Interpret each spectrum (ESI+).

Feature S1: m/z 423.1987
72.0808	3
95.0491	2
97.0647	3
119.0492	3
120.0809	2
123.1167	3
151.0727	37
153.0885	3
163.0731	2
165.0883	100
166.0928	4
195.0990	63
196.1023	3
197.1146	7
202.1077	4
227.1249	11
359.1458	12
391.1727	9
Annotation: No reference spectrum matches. Tentative formulas, best first: C20H32NaO8+ 0.32. Elutes at 3.6 min.

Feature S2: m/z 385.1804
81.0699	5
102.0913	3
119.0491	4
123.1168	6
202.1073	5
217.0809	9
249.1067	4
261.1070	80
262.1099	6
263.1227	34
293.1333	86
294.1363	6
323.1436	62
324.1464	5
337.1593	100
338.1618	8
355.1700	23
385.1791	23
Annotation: Tentatively COCN(CO)c1nc(N(CO)COC)nc(N(COC)COC)n1 (C13H26N6O6, [M+Na]+). (p = 0.52). Elutes at 3.6 min.
Fragment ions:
- 385.1791 = C13H26N6NaO6+ precursor
- 355.1700 = C12H24N6NaO5+ loss of CH2O
- 337.1593 = C12H22N6NaO4+ loss of CH4O2
- 323.1436 = C11H20N6NaO4+ loss of C2H6O2
- 293.1333 = C10H18N6NaO3+ loss of C3H8O3
- 263.1227 = C9H16N6NaO2+
- 261.1070 = C8H15N5O5+•
- 123.1168 = C9H15+
- 81.0699 = C6H9+
Candidates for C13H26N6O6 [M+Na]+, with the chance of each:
- COCN(CO)c1nc(N(CO)COC)nc(N(COC)COC)n1: 0.52
- COCN(COC)c1nc(N(CO)CO)nc(N(COC)COC)n1: 0.10
- not listed: 0.38

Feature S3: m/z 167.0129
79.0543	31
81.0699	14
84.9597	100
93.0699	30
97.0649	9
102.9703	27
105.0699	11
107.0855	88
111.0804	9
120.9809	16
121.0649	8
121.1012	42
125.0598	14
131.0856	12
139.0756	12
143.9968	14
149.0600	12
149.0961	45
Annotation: Reads as inorganic or metal-containing ion. A better scan would help confirm this. (p = 0.78). Elutes at 3.6 min.

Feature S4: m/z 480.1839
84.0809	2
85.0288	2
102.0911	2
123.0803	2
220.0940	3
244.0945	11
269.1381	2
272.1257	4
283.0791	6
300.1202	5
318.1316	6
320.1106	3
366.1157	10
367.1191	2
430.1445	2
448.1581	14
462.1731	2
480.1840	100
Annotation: C21H31NNaO10+; most likely C21H31NO10 as [M+Na]+. No structure assigned. (p = 0.89). Elutes at 3.6 min.
Fragment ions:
- 480.1840 = C21H31NNaO10+ precursor
- 462.1731 = C21H29NNaO9+ loss of H2O
- 448.1581 = C20H27NNaO9+ loss of CH4O
- 366.1157 = C15H21NNaO8+
- 320.1106 = C14H19NNaO6+
- 318.1316 = C15H21NNaO5+
- 300.1202 = C15H19NNaO4+
- 283.0791 = C11H16NaO7+
- 272.1257 = C14H19NNaO3+
- 269.1381 = C14H21O5+
- 244.0945 = C12H15NNaO3+
- 220.0940 = C10H15NNaO3+
- 123.0803 = C8H11O+
- 102.0911 = C5H12NO+
- 85.0288 = C4H5O2+
- 84.0809 = C5H10N+

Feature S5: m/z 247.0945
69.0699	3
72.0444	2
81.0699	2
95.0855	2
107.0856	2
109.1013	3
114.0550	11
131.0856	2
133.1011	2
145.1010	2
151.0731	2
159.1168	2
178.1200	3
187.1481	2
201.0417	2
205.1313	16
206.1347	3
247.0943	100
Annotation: Best ion formula, uncertain: C12H16NaO4+. A better scan would help confirm this. Elutes at 3.6 min.

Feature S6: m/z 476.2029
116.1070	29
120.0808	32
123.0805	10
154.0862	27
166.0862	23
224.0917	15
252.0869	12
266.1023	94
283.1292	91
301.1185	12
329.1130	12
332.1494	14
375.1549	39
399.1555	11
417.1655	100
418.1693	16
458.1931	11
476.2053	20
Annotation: Best ion formula, uncertain: C23H30N3O8+. (p = 0.77). Elutes at 3.6 min.
Fragment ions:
- 476.2053 = C23H30N3O8+ precursor
- 458.1931 = C23H28N3O7+ loss of H2O
- 417.1655 = C21H25N2O7+ loss of C2H5NO
- 399.1555 = C21H23N2O6+ loss of C2H7NO2
- 375.1549 = C19H23N2O6+
- 332.1494 = C18H22NO5+
- 329.1130 = C17H17N2O5+
- 301.1185 = C16H17N2O4+
- 283.1292 = C13H19N2O5+
- 266.1023 = C13H16NO5+
- 252.0869 = C12H14NO5+
- 224.0917 = C11H14NO4+
- 166.0862 = C9H12NO2+
- 154.0862 = C8H12NO2+
- 123.0805 = C8H11O+
- 120.0808 = C8H10N+
- 116.1070 = C6H14NO+

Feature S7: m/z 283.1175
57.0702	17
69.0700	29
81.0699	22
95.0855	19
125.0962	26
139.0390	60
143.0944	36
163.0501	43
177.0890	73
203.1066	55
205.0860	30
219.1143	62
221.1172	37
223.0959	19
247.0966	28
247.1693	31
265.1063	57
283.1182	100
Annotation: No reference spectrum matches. No formula scored well. Neutral losses: H2O to 265.1063, 2 H2O to 247.0966, C2H4O2 to 223.0959. Fragments with one fitting formula: 139.0390 C7H7O3+, 125.0962 C8H13O+, 95.0855 C7H11+, 81.0699 C6H9+, 69.0700 C5H9+, 57.0702 C4H9+. Elutes at 3.6 min.

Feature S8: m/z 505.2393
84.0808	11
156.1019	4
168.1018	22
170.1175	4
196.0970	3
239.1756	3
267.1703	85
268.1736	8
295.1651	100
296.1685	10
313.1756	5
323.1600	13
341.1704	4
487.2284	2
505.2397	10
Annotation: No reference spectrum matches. Tentative formulas, best first: C22H37N2O11+ 0.90; C23H41N2O6S2+ 0.09. If right, neutral C22H36N2O11, [M+H]+. If C22H37N2O11+: fragments: 341.1704 C16H25N2O6+, 323.1600 C16H23N2O5+, 313.1756 C15H25N2O5+, 295.1651 C15H23N2O4+, 267.1703 C14H23N2O3+, 168.1018 C9H14NO2+, 84.0808 C5H10N+. Elutes at 3.7 min.

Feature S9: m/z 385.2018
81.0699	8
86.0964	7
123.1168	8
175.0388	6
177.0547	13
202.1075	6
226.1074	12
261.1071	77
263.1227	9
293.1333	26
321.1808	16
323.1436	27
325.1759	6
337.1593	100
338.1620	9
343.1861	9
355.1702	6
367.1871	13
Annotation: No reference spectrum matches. No formula scored well. Fragments with one fitting formula: 123.1168 C9H15+, 86.0964 C5H12N+, 81.0699 C6H9+. Elutes at 3.7 min.

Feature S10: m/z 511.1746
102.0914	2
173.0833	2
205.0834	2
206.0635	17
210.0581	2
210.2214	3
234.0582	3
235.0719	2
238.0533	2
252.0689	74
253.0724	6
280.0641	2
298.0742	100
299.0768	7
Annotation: C23H31N2O9S+; most likely C23H30N2O9S as [M+H]+. No structure assigned. A better scan would help confirm this. (p = 0.72). Elutes at 3.7 min.
Fragment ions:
- 298.0742 = C13H16NO5S+
- 252.0689 = C12H14NO3S+
- 206.0635 = C11H12NOS+
Candidates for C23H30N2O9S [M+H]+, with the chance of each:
- CC(=O)NC(CSC1CCCC(C)OC(=O)Cc2cc(O)cc(O)c2C(=O)C1)C(=O)NCC(=O)O (in silico): 0.16
- not listed: 0.84

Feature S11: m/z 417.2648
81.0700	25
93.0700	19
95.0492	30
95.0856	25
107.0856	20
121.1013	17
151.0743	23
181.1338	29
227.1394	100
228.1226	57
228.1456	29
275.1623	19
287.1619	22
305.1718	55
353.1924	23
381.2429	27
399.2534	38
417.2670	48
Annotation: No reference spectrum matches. No formula scored well. Neutral losses: H2O to 399.2534, 2 H2O to 381.2429. Fragments with one fitting formula: 121.1013 C9H13+, 107.0856 C8H11+, 95.0856 C7H11+, 95.0492 C6H7O+, 93.0700 C7H9+, 81.0700 C6H9+. Elutes at 3.7 min.

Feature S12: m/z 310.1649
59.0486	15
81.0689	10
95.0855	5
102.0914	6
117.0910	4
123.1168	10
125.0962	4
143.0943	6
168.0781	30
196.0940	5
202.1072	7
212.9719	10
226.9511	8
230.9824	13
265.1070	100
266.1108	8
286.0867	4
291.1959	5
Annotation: C16H24NO5+; most likely C16H20O5 as [M+NH4]+. No structure assigned. (p = 0.84). Elutes at 3.7 min.
Fragment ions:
- 265.1070 = C14H17O5+ loss of C2H7N
- 202.1072 = C9H16NO4+
- 168.0781 = C9H12O3+•
- 123.1168 = C9H15+
- 117.0910 = C6H13O2+
- 95.0855 = C7H11+
- 81.0689 = C6H9+
- 59.0486 = C3H7O+

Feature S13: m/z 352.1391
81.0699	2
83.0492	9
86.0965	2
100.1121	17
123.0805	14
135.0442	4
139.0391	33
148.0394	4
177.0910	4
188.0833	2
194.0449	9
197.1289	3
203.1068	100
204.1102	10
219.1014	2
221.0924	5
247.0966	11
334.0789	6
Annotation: C17H22NO7+; most likely C17H21NO7 as [M+H]+. No structure assigned. (p = 0.87). Elutes at 3.7 min.
Fragment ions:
- 247.0966 = C14H15O4+
- 203.1068 = C13H15O2+
- 194.0449 = C9H8NO4+
- 177.0910 = C11H13O2+
- 148.0394 = C8H6NO2+
- 139.0391 = C7H7O3+
- 135.0442 = C8H7O2+
- 123.0805 = C8H11O+
- 100.1121 = C6H14N+
- 83.0492 = C5H7O+
Candidates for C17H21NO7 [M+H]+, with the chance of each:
- COc1cc(C(C)=CC(C)=CC(=O)NC(CO)C(=O)O)oc(=O)c1C (in silico): 0.20
- not listed: 0.80

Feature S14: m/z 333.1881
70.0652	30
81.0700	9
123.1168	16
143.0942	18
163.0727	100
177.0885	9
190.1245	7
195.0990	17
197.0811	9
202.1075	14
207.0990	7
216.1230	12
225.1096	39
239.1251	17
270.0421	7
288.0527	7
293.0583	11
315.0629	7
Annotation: C12H25N6O5+; most likely C12H24N6O5 as [M+H]+. No structure assigned. A better scan would help confirm this. (p = 0.74). Elutes at 3.7 min.
Fragment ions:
- 239.1251 = C9H15N6O2+ loss of C3H10O3
- 202.1075 = C9H16NO4+
- 177.0885 = C7H9N6+
- 163.0727 = C6H7N6+
- 81.0700 = C6H9+
- 70.0652 = C4H8N+

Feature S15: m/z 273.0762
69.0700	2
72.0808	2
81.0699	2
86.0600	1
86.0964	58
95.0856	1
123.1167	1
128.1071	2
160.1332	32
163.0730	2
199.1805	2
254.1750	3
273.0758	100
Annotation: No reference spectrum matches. No formula scored well. Fragments with one fitting formula: 86.0964 C5H12N+. Possible markers: 86.0964 (leucine or isoleucine immonium). Elutes at 3.7 min.

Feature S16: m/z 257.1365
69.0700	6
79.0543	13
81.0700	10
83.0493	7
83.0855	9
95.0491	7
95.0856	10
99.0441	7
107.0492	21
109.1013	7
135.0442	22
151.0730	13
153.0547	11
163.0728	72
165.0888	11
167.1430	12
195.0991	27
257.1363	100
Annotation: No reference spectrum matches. Tentative formulas, best first: C11H22NaO5+ 0.16. Fragments with one fitting formula: 167.1430 C11H19O+, 153.0547 C8H9O3+, 109.1013 C8H13+, 107.0492 C7H7O+, 99.0441 C5H7O2+, 95.0856 C7H11+, 95.0491 C6H7O+, 83.0855 C6H11+, 83.0493 C5H7O+, 81.0700 C6H9+, 79.0543 C6H7+, 69.0700 C5H9+. Elutes at 3.7 min.

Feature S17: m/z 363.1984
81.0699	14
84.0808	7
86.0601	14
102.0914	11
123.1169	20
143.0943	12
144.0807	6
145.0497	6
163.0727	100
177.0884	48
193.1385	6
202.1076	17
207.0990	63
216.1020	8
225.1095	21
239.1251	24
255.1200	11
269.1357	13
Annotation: C13H27N6O6+; most likely C13H26N6O6 as [M+H]+. No structure assigned. Class: Organonitrogen compounds. (p = 0.88). Elutes at 3.7 min.
Fragment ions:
- 269.1357 = C10H17N6O3+ loss of C3H10O3
- 202.1076 = C9H16NO4+
- 177.0884 = C7H9N6+
- 163.0727 = C6H7N6+
- 145.0497 = C6H9O4+
- 144.0807 = C10H10N+
- 123.1169 = C9H15+
- 102.0914 = C5H12NO+
- 86.0601 = C4H8NO+
- 84.0808 = C5H10N+
- 81.0699 = C6H9+
Candidates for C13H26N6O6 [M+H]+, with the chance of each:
- COCN(CO)c1nc(N(CO)COC)nc(N(COC)COC)n1: 0.46
- COCN(COC)c1nc(N(CO)CO)nc(N(COC)COC)n1: 0.23
- not listed: 0.31

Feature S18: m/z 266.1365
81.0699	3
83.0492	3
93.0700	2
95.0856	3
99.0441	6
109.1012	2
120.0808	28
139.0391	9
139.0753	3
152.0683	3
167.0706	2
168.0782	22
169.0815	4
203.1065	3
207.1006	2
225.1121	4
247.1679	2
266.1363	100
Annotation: C12H21NNaO4+; most likely C12H21NO4 as [M+Na]+. No structure assigned. This ion alone may not settle the call. (p = 0.72). Elutes at 3.8 min.
Fragment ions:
- 266.1363 = C12H21NNaO4+ precursor
- 225.1121 = C12H17O4+ loss of H4NNa
- 167.0706 = C9H11O3+ loss of C3H10NNaO
- 152.0683 = C6H11NNaO2+
- 139.0753 = C8H11O2+
- 139.0391 = C7H7O3+
- 120.0808 = C8H10N+
- 109.1012 = C8H13+
- 99.0441 = C5H7O2+
- 95.0856 = C7H11+
- 93.0700 = C7H9+
- 83.0492 = C5H7O+
- 81.0699 = C6H9+

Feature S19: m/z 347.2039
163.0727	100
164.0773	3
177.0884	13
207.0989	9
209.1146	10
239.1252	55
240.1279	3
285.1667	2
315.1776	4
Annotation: Tentatively COCNc1nc(N(COC)COC)nc(N(COC)COC)n1 (C13H26N6O5, [M+H]+). Class: Triazines. (p = 0.69). Elutes at 3.8 min.
Fragment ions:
- 177.0884 = C7H9N6+
- 163.0727 = C6H7N6+
Candidates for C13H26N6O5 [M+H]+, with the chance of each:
- COCNc1nc(N(COC)COC)nc(N(COC)COC)n1: 0.69
- not listed: 0.31

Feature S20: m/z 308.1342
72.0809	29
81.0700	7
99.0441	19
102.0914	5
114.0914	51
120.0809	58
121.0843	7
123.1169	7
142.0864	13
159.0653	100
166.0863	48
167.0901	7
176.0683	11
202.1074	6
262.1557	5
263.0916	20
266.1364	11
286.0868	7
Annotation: Composition C12H22NO8+; not identified further. A better scan would help confirm this. (p = 0.95). Elutes at 3.8 min.
Fragment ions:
- 202.1074 = C9H16NO4+
- 166.0863 = C9H12NO2+
- 159.0653 = C7H11O4+
- 123.1169 = C9H15+
- 99.0441 = C5H7O2+
- 81.0700 = C6H9+

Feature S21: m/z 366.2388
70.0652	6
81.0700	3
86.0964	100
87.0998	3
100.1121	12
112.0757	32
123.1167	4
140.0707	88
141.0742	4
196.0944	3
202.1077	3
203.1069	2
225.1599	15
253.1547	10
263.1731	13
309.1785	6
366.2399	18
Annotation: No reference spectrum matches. Tentative formulas, best first: C19H32N3O4+ 0.49. Fragments with one fitting formula: 140.0707 C7H10NO2+, 112.0757 C6H10NO+, 100.1121 C6H14N+, 86.0964 C5H12N+, 70.0652 C4H8N+. Possible markers: 86.0964 (leucine or isoleucine immonium). Elutes at 3.8 min.

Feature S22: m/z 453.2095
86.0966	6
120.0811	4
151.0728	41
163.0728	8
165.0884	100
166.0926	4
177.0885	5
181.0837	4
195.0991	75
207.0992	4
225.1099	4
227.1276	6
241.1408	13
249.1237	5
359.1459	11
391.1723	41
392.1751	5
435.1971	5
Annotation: Best ion formula, uncertain: C21H34NaO9+. A better scan would help confirm this. (p = 0.69). Elutes at 3.8 min.
Fragment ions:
- 391.1723 = C19H28NaO7+ loss of C2H6O2
- 241.1408 = C11H22NaO4+
- 227.1276 = C12H19O4+
- 195.0991 = C9H16NaO3+
- 177.0885 = C9H14NaO2+
- 165.0884 = C8H14NaO2+
- 163.0728 = C8H12NaO2+
- 151.0728 = C7H12NaO2+

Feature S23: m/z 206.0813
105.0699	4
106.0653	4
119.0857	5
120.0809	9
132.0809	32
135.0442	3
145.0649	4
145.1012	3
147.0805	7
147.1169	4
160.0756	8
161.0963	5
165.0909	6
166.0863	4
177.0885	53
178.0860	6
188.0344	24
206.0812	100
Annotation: Best ion formula, uncertain: C11H12NO3+. Elutes at 3.8 min.

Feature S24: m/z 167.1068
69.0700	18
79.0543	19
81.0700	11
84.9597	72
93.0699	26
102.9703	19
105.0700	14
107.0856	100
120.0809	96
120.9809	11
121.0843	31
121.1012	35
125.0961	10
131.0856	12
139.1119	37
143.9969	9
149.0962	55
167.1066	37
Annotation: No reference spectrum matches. No formula scored well. Neutral losses: H2O to 149.0962, CO to 139.1119, CH2O2 to 121.1012, C2H4O2 to 107.0856. Fragments with one fitting formula: 149.0962 C10H13O+, 139.1119 C9H15O+, 125.0961 C8H13O+, 121.1012 C9H13+, 120.0809 C8H10N+, 107.0856 C8H11+, 105.0700 C8H9+, 93.0699 C7H9+, 81.0700 C6H9+, 79.0543 C6H7+, 69.0700 C5H9+. Possible markers: 120.0809 (phenylalanine immonium). Elutes at 3.8 min.

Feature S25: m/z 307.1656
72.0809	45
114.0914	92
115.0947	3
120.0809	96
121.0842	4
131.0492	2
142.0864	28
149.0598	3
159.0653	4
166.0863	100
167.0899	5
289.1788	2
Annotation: [M+H]+ of C16H22N2O4; a weak lead is Acetyl-valyl-phenylalanine, CC(=O)NC(C(=O)NC(Cc1ccccc1)C(=O)O)C(C)C or something close to it. Class: Carboxylic acids and derivatives. (p = 0.55). Elutes at 3.8 min.
Fragment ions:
- 166.0863 = C9H12NO2+
- 142.0864 = C7H12NO2+
- 120.0809 = C8H10N+
- 114.0914 = C6H12NO+
- 72.0809 = C4H10N+
Candidates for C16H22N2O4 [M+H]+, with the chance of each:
- Acetyl-valyl-phenylalanine, CC(=O)NC(C(=O)NC(Cc1ccccc1)C(=O)O)C(C)C: 0.55
- not listed: 0.45

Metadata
Species: Alternaria
Mass spectrometer: Q Exactive
Method: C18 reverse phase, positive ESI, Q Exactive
Extract: ethyl acetate
Time: 3 weeks
Material: fungal culture extract
Dataset: Chemical and Genetic Fungal Diversity
MassIVE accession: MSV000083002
